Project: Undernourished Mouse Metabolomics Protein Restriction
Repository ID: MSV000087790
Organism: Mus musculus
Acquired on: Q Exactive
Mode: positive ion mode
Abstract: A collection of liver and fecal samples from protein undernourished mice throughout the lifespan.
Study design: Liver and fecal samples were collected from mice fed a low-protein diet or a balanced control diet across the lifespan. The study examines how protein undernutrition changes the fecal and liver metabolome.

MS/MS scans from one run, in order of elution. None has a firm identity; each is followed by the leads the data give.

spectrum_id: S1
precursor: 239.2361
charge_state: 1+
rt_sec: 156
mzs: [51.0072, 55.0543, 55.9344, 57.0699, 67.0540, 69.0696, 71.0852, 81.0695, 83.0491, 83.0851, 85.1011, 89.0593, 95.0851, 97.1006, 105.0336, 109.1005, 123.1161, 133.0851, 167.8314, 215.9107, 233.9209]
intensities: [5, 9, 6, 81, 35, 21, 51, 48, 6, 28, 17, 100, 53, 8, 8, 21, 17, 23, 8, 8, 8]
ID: Composition C16H31O+; not identified further. Class: Fatty Acyls.
Peaks:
- 55.0543 C4H7+
- 57.0699 C4H9+
- 67.0540 C5H7+
- 69.0696 C5H9+
- 71.0852 C5H11+
- 81.0695 C6H9+
- 83.0491 C5H7O+
- 83.0851 C6H11+
- 85.1011 C6H13+
- 95.0851 C7H11+
- 97.1006 C7H13+
- 109.1005 C8H13+
- 123.1161 C9H15+

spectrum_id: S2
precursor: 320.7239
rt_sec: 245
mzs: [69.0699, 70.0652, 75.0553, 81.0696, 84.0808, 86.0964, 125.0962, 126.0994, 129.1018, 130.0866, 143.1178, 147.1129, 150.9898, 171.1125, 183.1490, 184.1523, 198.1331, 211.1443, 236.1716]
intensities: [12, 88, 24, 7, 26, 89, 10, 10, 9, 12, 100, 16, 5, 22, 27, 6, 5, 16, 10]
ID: By mass alone: 86.0964 C5H12N+, 84.0808 C5H10N+, 81.0696 C6H9+, 75.0553 C2H7N2O+, 70.0652 C4H8N+, 69.0699 C5H9+.

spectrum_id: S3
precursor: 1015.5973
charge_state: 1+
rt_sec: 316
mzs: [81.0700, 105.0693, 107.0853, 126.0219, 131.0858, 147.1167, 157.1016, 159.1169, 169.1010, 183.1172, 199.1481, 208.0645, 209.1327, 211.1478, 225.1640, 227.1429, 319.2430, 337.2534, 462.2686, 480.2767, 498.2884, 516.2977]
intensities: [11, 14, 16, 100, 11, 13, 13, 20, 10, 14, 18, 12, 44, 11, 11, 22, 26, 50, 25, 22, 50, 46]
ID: By mass alone: 169.1010 C13H13+, 159.1169 C12H15+, 157.1016 C12H13+, 147.1167 C11H15+, 131.0858 C10H11+, 107.0853 C8H11+, 105.0693 C8H9+, 81.0700 C6H9+.

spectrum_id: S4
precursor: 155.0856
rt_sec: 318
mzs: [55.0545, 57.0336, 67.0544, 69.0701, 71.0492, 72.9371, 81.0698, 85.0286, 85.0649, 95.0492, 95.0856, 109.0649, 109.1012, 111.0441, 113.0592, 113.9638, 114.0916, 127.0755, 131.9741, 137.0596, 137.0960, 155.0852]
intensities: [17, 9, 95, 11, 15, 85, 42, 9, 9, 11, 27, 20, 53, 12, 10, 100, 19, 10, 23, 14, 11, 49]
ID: Best ion formula, uncertain: C12H11+. Much of the strong signal is not assigned to this ion.

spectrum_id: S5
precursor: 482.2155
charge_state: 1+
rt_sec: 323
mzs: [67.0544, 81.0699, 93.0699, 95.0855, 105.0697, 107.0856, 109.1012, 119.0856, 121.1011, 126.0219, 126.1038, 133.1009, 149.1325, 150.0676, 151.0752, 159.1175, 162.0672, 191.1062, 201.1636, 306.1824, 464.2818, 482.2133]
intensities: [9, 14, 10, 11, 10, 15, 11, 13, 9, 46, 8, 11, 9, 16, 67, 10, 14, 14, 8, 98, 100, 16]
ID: Losses from the precursor: C6H8O6 to 306.1824. By mass alone: 149.1325 C11H17+, 133.1009 C10H13+, 121.1011 C9H13+, 119.0856 C9H11+, 109.1012 C8H13+, 107.0856 C8H11+, 105.0697 C8H9+, 95.0855 C7H11+, 93.0699 C7H9+, 81.0699 C6H9+, 67.0544 C5H7+.

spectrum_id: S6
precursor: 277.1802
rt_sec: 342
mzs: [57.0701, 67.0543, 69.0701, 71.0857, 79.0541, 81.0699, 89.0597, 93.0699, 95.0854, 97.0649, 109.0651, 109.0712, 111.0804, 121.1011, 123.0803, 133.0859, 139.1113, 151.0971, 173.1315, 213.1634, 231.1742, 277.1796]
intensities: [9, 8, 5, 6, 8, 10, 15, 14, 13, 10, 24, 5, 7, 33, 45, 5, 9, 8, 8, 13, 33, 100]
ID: C17H25O3+; most likely C17H24O3 as [M+H]+. No structure assigned.
Peaks:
- 57.0701 C4H9+
- 67.0543 C5H7+
- 69.0701 C5H9+
- 71.0857 C5H11+
- 79.0541 C6H7+
- 81.0699 C6H9+
- 93.0699 C7H9+
- 95.0854 C7H11+
- 97.0649 C6H9O+
- 109.0651 C7H9O+
- 111.0804 C7H11O+
- 121.1011 C9H13+
- 123.0803 C8H11O+
- 139.1113 C9H15O+
- 173.1315 C13H17+
- 213.1634 C16H21+ loss of CH2O2 + H2O
- 231.1742 C16H23O+ loss of CH2O2
- 277.1796 precursor
Structure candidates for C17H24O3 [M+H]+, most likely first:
- 13-Keto-8(14)-Podocarpen-18-oic acid, CC1(C(=O)O)CCCC2(C)C3CCC(=O)C=C3CCC12 0.45
- not listed 0.55

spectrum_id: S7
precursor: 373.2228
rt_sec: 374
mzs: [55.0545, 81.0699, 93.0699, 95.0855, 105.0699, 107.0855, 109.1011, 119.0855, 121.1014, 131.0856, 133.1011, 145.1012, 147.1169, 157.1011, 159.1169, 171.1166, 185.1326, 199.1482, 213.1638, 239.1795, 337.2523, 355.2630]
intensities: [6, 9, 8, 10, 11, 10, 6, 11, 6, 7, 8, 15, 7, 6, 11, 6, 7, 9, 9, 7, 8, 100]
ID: Best ion formula, uncertain: C19H33O7+. This ion alone may not settle the call.

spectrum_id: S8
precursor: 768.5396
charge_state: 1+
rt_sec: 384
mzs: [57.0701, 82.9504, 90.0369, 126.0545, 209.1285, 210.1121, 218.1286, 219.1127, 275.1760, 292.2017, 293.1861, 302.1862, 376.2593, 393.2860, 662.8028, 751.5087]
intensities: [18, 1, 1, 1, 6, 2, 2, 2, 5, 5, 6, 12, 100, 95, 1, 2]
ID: Best ion formula, uncertain: C42H70N7O6+. This ion alone may not settle the call.
Peaks:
- 57.0701 C4H9+
- 209.1285 C11H17N2O2+
- 275.1760 C16H23N2O2+
- 292.2017 C16H26N3O2+
- 293.1861 C16H25N2O3+
- 302.1862 C17H24N3O2+
- 376.2593 C21H34N3O3+
- 393.2860 C21H37N4O3+
